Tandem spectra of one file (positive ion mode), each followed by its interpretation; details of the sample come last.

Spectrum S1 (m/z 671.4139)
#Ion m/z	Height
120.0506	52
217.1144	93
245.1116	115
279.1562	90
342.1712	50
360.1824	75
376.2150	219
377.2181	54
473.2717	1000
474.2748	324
Best ion formula, uncertain: C35H55N6O7+. The call may need more than this one scan. Estimated probability 0.63. Observed at 204 s.
Peaks: 473.2717 C20H37N6O7+; 376.2150 C24H28N2O2+•; 360.1824 C21H22N5O+; 279.1562 C12H19N6O2+; 245.1116 C8H15N5O4+•

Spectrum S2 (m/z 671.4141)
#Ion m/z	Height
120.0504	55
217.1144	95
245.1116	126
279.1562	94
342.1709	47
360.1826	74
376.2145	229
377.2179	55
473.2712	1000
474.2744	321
Best ion formula, uncertain: C35H55N6O7+. The call may need more than this one scan. Estimated probability 0.57. Observed at 205 s.
Peaks: 473.2712 C20H37N6O7+; 360.1826 C21H22N5O+; 279.1562 C12H19N6O2+; 245.1116 C8H15N5O4+•

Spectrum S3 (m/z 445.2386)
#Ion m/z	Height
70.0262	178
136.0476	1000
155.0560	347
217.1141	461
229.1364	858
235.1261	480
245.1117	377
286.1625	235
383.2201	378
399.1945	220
Probably not a sample metabolite as such: magnesium adduct ion, MgC17H38N2O8Na+. Estimated probability 0.53. Observed at 205 s.

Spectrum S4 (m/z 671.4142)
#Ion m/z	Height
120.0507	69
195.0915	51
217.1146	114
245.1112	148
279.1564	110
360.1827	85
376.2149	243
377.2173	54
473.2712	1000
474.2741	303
Best ion formula, uncertain: C35H55N6O7+. The call may need more than this one scan. Estimated probability 0.55. Observed at 208 s.
Peaks: 473.2712 C20H37N6O7+; 376.2149 C24H28N2O2+•; 360.1827 C21H22N5O+; 279.1564 C12H19N6O2+; 245.1112 C8H15N5O4+•; 195.0915 C13H11N2+

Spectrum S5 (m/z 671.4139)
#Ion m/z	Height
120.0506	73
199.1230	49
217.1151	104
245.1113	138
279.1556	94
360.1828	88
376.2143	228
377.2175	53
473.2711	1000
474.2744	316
Best ion formula, uncertain: C35H55N6O7+. The call may need more than this one scan. Estimated probability 0.58. Observed at 209 s.
Peaks: 473.2711 C20H37N6O7+; 360.1828 C21H22N5O+; 245.1113 C8H15N5O4+•; 199.1230 C13H15N2+

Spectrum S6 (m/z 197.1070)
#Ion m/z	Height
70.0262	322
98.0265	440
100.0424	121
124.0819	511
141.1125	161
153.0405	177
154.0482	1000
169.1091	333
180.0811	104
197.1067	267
Precursor loses NH3 to 180.0811. No confident formula. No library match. Observed at 210 s.

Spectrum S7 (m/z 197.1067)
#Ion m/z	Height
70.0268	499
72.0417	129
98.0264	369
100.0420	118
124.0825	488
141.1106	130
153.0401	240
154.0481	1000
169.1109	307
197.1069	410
Precursor loses CO to 169.1109. No confident formula. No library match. Observed at 216 s.

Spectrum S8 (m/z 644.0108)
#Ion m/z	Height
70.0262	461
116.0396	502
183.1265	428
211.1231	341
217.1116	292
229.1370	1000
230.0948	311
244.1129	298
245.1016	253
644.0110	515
No confident formula. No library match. Observed at 216 s.

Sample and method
Organism or sample type: Staphylococcus sp.
Instrument: impact HD
Preparation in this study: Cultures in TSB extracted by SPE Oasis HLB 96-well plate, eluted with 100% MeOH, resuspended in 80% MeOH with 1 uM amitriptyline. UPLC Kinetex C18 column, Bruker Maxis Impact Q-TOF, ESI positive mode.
Medium: TSB
Setting: human skin isolate
Extract: SPE HLB, 100% MeOH elution
Material: culture extract of skin isolate
Dataset: Human Skin Microbiome Isolates
